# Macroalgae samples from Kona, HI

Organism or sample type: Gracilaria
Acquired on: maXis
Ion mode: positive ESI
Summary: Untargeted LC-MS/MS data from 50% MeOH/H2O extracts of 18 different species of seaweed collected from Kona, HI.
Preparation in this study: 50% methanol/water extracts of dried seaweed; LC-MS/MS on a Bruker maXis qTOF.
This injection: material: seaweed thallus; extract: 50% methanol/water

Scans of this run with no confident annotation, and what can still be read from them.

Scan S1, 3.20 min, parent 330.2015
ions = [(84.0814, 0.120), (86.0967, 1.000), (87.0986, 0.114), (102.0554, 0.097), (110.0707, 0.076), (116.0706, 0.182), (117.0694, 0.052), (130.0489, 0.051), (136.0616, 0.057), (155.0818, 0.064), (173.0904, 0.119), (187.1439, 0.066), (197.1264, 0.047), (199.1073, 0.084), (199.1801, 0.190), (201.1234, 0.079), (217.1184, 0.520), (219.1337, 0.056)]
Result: Ion formula probably C15H28N3O5+. A better scan would help confirm this. (p = 0.73).
Structure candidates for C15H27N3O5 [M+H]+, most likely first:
- Leu-Thr-Pro, CC(C)CC(N)C(=O)NC(C(=O)N1CCCC1C(=O)O)C(C)O (0.13)
- Ile-Thr-Pro, CCC(C)C(N)C(=O)NC(C(=O)N1CCCC1C(=O)O)C(C)O (0.09)
- Thr-Ile-Pro, CCC(C)C(NC(=O)C(N)C(C)O)C(=O)N1CCCC1C(=O)O (0.05)
- Thr-Leu-Pro, CC(C)CC(NC(=O)C(N)C(C)O)C(=O)N1CCCC1C(=O)O (0.05)
- Leu-Pro-Thr, CC(C)CC(N)C(=O)N1CCCC1C(=O)NC(C(=O)O)C(C)O (0.03)
- none of these (0.65)
Assigned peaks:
- m/z 84.0814 C5H10N+
- m/z 86.0967 C5H12N+
- m/z 102.0554 C4H8NO2+
- m/z 110.0707 C5H8N3+
- m/z 116.0706 C5H10NO2+
- m/z 117.0694 C9H9+
- m/z 130.0489 C5H8NO3+
- m/z 155.0818 C7H11N2O2+ (loss of C8H17NO3)
- m/z 187.1439 C9H19N2O2+ (loss of C6H9NO3)
- m/z 199.1073 C9H15N2O3+ (loss of C6H13NO2)
- m/z 199.1801 C11H23N2O+ (loss of C4H5NO4)
- m/z 201.1234 C9H17N2O3+ (loss of C6H11NO2)
- m/z 217.1184 C9H17N2O4+ (loss of C6H11NO)
- m/z 219.1337 C9H19N2O4+ (loss of C6H9NO)

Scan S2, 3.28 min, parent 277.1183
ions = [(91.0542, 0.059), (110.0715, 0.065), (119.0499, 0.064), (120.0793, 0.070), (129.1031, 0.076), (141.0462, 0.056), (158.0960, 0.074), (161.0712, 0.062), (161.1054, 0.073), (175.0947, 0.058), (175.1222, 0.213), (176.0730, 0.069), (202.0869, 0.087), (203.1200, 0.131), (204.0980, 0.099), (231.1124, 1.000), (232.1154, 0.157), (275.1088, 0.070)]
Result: C14H17N2O4+; most likely C14H16N2O4 as [M+H]+. No structure assigned. (p = 0.81).
Assigned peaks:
- m/z 91.0542 C7H7+ (loss of C7H10N2O4)
- m/z 119.0499 C8H7O+ (loss of C6H10N2O3)
- m/z 129.1031 C6H13N2O+ (loss of C8H4O3)
- m/z 158.0960 C11H12N+ (loss of C3H5NO4)
- m/z 161.0712 C9H9N2O+ (loss of C5H8O3)
- m/z 175.1222 C11H15N2+ (loss of C3H2O4)
- m/z 202.0869 C12H12NO2+ (loss of C2H5NO2)
- m/z 231.1124 C13H15N2O2+ (loss of CH2O2)

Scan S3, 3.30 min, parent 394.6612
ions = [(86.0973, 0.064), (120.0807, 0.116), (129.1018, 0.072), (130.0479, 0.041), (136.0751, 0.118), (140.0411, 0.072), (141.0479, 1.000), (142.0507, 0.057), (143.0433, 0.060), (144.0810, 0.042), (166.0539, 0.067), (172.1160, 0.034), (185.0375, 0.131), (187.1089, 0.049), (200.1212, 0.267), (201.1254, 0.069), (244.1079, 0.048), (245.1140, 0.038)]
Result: Fragments with one fitting formula: 129.1018 C6H13N2O+, 120.0807 C8H10N+.

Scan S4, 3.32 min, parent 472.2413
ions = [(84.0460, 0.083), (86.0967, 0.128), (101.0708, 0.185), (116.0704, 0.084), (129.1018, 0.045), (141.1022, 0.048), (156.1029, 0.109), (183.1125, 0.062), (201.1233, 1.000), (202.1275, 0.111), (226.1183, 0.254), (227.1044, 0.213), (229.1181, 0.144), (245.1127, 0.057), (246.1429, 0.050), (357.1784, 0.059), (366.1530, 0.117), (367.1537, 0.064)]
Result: Fragments with one fitting formula: 116.0704 C5H10NO2+, 101.0708 C4H9N2O+, 86.0967 C5H12N+.

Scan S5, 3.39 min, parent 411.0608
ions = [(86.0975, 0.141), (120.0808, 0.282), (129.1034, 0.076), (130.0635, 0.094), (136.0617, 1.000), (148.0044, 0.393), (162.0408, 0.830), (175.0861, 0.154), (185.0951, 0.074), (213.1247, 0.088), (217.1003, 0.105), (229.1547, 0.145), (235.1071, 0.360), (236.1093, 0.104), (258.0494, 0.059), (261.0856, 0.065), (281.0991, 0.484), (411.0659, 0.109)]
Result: Fragments with one fitting formula: 162.0408 C6H4N5O+, 136.0617 C5H6N5+, 120.0808 C8H10N+. Commonly read as 136.0617 (protonated adenine), 120.0808 (phenylalanine immonium), though other structures fit.

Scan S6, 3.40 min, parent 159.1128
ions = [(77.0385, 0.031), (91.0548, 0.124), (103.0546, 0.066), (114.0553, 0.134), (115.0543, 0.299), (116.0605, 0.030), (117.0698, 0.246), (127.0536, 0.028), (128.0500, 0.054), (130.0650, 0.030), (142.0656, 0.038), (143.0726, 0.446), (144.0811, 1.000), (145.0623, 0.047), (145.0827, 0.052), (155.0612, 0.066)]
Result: Ion formula probably C7H15N2O2+. Some main peaks are unassigned, so the spectrum may be mixed.

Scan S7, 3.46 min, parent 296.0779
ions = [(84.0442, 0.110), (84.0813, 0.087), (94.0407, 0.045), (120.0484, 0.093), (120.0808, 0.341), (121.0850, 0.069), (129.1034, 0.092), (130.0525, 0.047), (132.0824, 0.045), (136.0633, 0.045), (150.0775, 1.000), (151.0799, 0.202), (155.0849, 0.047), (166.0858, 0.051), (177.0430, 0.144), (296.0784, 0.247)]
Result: Fragments with one fitting formula: 120.0808 C8H10N+, 84.0813 C5H10N+, 84.0442 C4H6NO+. Commonly read as 120.0808 (phenylalanine immonium), though other structures fit.

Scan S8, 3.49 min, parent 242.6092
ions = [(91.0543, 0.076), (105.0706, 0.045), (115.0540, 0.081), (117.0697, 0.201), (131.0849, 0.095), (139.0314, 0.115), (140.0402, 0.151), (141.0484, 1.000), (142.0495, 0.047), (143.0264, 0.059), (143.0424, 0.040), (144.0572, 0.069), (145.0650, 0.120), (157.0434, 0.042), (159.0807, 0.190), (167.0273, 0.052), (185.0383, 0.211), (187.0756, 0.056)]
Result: Not annotated.

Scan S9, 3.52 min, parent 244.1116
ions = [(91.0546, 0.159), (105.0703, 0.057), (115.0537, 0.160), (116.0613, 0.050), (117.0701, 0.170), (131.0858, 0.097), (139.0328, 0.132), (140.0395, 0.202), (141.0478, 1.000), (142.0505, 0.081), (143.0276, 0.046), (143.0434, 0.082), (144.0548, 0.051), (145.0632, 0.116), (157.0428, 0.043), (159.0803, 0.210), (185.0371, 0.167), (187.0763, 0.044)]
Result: [M+H]+ of C10H17N3O2S, probably S-methyl-ergothioneine, CSc1ncc(CC(C(=O)[O-])[N+](C)(C)C)[nH]1. (p = 0.82).
Assigned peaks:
- m/z 91.0546 C7H7+ (loss of C3H11N3O2S)
- m/z 105.0703 C8H9+ (loss of C2H9N3O2S)
- m/z 115.0537 C9H7+ (loss of CH11N3O2S)
- m/z 117.0701 C9H9+ (loss of CH9N3O2S)
- m/z 139.0328 C6H7N2S+ (loss of C4H11NO2)
- m/z 140.0395 C6H8N2S+•
- m/z 141.0478 C6H9N2S+ (loss of C4H9NO2)
- m/z 143.0276 C5H7N2OS+ (loss of C5H11NO)
- m/z 144.0548 C8H6N3+ (loss of C2H12O2S)
- m/z 145.0632 C8H7N3+•
- m/z 157.0428 C6H9N2OS+ (loss of C4H9NO)
- m/z 185.0371 C7H9N2O2S+ (loss of C3H9N)

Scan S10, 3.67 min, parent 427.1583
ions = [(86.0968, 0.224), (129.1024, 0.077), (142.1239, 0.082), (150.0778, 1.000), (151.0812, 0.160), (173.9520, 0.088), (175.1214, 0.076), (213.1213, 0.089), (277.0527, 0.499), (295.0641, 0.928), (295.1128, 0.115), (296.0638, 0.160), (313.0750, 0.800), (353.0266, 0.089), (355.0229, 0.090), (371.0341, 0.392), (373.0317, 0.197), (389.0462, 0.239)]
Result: Fragments with one fitting formula: 150.0778 C6H8N5+, 129.1024 C6H13N2O+, 86.0968 C5H12N+. Commonly read as 86.0968 (leucine or isoleucine immonium), though other structures fit.

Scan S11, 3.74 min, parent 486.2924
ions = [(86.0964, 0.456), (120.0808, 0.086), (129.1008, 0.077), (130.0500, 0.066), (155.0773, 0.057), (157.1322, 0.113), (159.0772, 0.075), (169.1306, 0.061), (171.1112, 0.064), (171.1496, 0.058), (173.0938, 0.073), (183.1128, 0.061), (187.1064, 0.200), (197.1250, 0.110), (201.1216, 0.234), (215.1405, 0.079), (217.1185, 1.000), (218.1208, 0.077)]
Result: Ion formula probably C22H40N5O7+. The call may need more than this one scan. (p = 0.53).
Assigned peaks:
- m/z 86.0964 C5H12N+
- m/z 120.0808 C8H10N+
- m/z 130.0500 C5H8NO3+
- m/z 159.0772 C6H11N2O3+
- m/z 171.1496 C9H19N2O+
- m/z 183.1128 C9H15N2O2+
- m/z 197.1250 C5H17N4O4+
- m/z 217.1185 C9H17N2O4+

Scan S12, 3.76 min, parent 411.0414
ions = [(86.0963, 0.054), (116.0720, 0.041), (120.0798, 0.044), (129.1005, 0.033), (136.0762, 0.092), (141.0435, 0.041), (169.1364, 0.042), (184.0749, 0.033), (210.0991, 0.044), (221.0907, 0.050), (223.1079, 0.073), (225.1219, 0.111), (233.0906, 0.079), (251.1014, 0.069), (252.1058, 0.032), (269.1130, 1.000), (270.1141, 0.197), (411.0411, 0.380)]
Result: Fragments with one fitting formula: 136.0762 C8H10NO+, 86.0963 C5H12N+.

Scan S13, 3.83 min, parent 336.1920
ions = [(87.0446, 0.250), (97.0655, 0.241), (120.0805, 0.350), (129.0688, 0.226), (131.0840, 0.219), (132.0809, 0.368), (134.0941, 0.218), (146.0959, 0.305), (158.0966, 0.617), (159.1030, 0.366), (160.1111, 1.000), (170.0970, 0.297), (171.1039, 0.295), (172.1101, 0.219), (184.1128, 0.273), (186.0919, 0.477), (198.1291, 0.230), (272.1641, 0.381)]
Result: C17H26N3O4+; most likely C17H25N3O4 as [M+H]+. No structure assigned. A better scan would help confirm this. (p = 0.72).
Structure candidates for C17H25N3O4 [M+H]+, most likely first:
- Gly-Leu-Phe, CC(C)CC(NC(=O)CN)C(=O)NC(Cc1ccccc1)C(=O)O (0.16)
- Leu-Gly-Phe, CC(C)CC(N)C(=O)NCC(=O)NC(Cc1ccccc1)C(=O)O (0.06)
- Ala-Val-Phe, CC(N)C(=O)NC(C(=O)NC(Cc1ccccc1)C(=O)O)C(C)C (0.06)
- Val-Ala-Phe, CC(NC(=O)C(N)C(C)C)C(=O)NC(Cc1ccccc1)C(=O)O (0.03)
- Gly-Ile-Phe, CCC(C)C(NC(=O)CN)C(=O)NC(Cc1ccccc1)C(=O)O (0.03)
- none of these (0.66)
Assigned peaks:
- m/z 87.0446 C4H7O2+
- m/z 97.0655 C6H9O+
- m/z 120.0805 C8H10N+
- m/z 132.0809 C9H10N+
- m/z 146.0959 C10H12N+ (loss of C7H14N2O4)
- m/z 158.0966 C11H12N+ (loss of C6H14N2O4)
- m/z 160.1111 C11H14N+ (loss of C6H12N2O4)
- m/z 170.0970 C12H12N+ (loss of C5H14N2O4)
- m/z 171.1039 C12H13N+•
- m/z 184.1128 C13H14N+ (loss of C4H12N2O4)
- m/z 186.0919 C12H12NO+ (loss of C5H14N2O3)

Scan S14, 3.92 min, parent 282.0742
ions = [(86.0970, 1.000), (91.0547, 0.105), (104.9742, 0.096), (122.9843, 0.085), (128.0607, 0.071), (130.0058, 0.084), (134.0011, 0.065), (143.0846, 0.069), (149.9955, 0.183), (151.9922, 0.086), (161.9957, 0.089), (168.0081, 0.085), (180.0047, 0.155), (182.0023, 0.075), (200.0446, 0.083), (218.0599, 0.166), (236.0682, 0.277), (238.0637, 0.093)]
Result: Ion formula probably C9H17NO7P+. (p = 0.68).
Structure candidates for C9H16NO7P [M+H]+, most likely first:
- CC(C)CC(NC(=O)C(=O)CP(=O)(O)O)C(=O)O (in silico) (0.18)
- none of these (0.82)
Assigned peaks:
- m/z 86.0970 C5H12N+ (loss of C4H5O7P)
- m/z 91.0547 C7H7+ (loss of C2H10NO7P)
- m/z 104.9742 C2H2O3P+ (loss of C7H15NO4)
- m/z 122.9843 C2H4O4P+ (loss of C7H13NO3)
- m/z 134.0011 C3H5NO3P+ (loss of C6H12O4)
- m/z 149.9955 C3H5NO4P+ (loss of C6H12O3)
- m/z 161.9957 C4H5NO4P+ (loss of C5H12O3)
- m/z 180.0047 C4H7NO5P+ (loss of C5H10O2)
- m/z 236.0682 C8H15NO5P+ (loss of CH2O2)

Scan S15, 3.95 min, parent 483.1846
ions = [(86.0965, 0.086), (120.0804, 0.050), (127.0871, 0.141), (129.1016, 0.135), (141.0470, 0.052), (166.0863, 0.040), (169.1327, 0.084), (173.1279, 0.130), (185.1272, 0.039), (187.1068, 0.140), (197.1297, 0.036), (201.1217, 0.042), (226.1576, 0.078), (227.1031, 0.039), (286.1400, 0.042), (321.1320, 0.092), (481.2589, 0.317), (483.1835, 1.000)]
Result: Losses from the precursor: C6H10O5 to 321.1320. Fragments with one fitting formula: 127.0871 C6H11N2O+, 120.0804 C8H10N+, 86.0965 C5H12N+. Commonly read as 120.0804 (phenylalanine immonium), though other structures fit.

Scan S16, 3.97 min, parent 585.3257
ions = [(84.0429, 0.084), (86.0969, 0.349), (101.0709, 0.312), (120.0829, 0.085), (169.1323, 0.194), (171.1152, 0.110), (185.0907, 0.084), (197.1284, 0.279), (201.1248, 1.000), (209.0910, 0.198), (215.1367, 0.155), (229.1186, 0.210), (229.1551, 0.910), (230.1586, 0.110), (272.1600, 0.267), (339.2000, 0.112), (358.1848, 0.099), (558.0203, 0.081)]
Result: Fragments with one fitting formula: 101.0709 C4H9N2O+, 86.0969 C5H12N+. Commonly read as 86.0969 (leucine or isoleucine immonium), though other structures fit.

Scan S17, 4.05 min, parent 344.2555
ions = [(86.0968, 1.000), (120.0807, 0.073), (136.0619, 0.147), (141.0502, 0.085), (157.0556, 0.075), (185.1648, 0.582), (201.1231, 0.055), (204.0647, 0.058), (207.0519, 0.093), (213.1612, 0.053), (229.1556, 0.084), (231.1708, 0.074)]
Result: [M+H]+ of C17H33N3O4; a weak lead is Val-Leu-Ile, CCC(C)C(NC(=O)C(CC(C)C)NC(=O)C(N)C(C)C)C(=O)O or something close to it. Class: Polypeptides. (p = 0.50).
Assigned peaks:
- m/z 86.0968 C5H12N+
- m/z 120.0807 C8H10N+
- m/z 185.1648 C10H21N2O+ (loss of C7H13NO3)
- m/z 201.1231 C9H17N2O3+ (loss of C8H17NO)
- m/z 229.1556 C11H21N2O3+ (loss of C6H13NO)
- m/z 231.1708 C11H23N2O3+ (loss of C6H11NO)

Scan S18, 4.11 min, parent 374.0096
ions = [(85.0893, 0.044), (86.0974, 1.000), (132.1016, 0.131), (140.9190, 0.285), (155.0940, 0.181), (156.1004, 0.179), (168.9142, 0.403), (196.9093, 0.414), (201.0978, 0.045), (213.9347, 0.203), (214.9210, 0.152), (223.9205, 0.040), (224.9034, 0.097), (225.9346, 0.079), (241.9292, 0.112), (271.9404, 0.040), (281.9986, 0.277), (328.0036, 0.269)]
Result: Losses from the precursor: CH2O2 to 328.0036. Fragments with one fitting formula: 132.1016 C6H14NO2+.

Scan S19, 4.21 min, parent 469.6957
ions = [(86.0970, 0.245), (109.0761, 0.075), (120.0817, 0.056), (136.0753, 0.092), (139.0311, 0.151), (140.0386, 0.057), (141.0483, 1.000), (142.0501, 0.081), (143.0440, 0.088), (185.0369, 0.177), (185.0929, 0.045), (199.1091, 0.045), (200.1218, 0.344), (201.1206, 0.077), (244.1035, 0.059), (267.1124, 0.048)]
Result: Fragments with one fitting formula: 136.0753 C8H10NO+, 109.0761 C6H9N2+, 86.0970 C5H12N+. Commonly read as 86.0970 (leucine or isoleucine immonium), though other structures fit.

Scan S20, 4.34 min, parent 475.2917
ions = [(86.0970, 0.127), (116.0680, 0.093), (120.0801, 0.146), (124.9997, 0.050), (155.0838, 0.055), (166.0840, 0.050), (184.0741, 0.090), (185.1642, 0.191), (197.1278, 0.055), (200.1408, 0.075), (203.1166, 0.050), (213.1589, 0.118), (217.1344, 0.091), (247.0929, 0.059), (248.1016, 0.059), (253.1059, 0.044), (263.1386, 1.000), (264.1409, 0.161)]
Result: Ion formula probably C25H39N4O5+. (p = 0.56).
Assigned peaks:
- m/z 86.0970 C5H12N+
- m/z 120.0801 C8H10N+
- m/z 185.1642 C10H21N2O+
- m/z 197.1278 C10H17N2O2+
- m/z 213.1589 C11H21N2O2+
- m/z 217.1344 C13H17N2O+
- m/z 263.1386 C14H19N2O3+

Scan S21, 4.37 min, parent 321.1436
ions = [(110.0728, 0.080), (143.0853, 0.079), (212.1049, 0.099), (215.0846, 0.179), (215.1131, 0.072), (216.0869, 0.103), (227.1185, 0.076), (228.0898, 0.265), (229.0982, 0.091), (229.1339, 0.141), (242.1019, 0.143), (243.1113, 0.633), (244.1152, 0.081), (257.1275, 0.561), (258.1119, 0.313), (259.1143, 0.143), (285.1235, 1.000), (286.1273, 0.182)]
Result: Ion formula probably C16H21N2O5+. The call may need more than this one scan. (p = 0.66).
Structure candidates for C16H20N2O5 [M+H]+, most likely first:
- NC(Cc1cn(C2CC(O)C(CO)O2)c2ccccc12)C(=O)O (in silico) (0.12)
- none of these (0.88)
Assigned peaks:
- m/z 143.0853 C11H11+ (loss of C5H10N2O5)
- m/z 216.0869 C9H14NO5+ (loss of C7H7N)
- m/z 227.1185 C14H15N2O+ (loss of C2H6O4)
- m/z 228.0898 C13H12N2O2+•
- m/z 229.1339 C14H17N2O+ (loss of C2H4O4)
- m/z 242.1019 C11H16NO5+ (loss of C5H5N)
- m/z 257.1275 C15H17N2O2+ (loss of CH2O2 + H2O)
- m/z 258.1119 C15H16NO3+ (loss of CH5NO2)
- m/z 285.1235 C16H17N2O3+ (loss of 2 H2O)

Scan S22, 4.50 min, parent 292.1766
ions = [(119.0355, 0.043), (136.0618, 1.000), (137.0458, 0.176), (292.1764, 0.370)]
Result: Ranked ion formulas (unconfirmed): C14H22N5O2+ (95% of fragment height). Top candidate: [M+H]+ of C14H21N5O2. If C14H22N5O2+: fragments: 137.0458 C5H5N4O+, 136.0618 C5H6N5+, 119.0355 C5H3N4+.

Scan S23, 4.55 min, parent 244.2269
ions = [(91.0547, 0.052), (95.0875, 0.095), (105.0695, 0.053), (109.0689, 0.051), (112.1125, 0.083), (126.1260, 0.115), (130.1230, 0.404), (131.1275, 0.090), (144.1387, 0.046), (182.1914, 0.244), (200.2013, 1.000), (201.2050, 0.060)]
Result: C14H30NO2+; most likely C14H29NO2 as [M+H]+. No structure assigned. (p = 0.80).
Assigned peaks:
- m/z 91.0547 C7H7+ (loss of C7H23NO2)
- m/z 105.0695 C8H9+ (loss of C6H21NO2)
- m/z 112.1125 C7H14N+ (loss of C7H16O2)
- m/z 130.1230 C7H16NO+ (loss of C7H14O)
- m/z 144.1387 C8H18NO+ (loss of C6H12O)
- m/z 200.2013 C12H26NO+ (loss of C2H4O)

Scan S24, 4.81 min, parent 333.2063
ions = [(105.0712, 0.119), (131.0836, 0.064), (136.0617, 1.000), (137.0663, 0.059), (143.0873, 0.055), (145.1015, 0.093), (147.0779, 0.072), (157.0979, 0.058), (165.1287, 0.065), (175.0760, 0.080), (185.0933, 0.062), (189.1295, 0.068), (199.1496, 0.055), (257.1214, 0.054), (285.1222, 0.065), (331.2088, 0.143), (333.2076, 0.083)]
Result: Ion formula C20H29O4+; adduct and structure open. A better scan would help confirm this. Some main peaks are unassigned, so the spectrum may be mixed.

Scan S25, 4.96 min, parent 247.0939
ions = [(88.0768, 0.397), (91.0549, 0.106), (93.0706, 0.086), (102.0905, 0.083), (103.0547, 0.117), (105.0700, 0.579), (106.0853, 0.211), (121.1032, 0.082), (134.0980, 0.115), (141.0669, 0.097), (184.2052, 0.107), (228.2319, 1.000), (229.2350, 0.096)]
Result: Ion formula C12H16NaO4+; adduct and structure open. Another ion of the same compound would help confirm this.
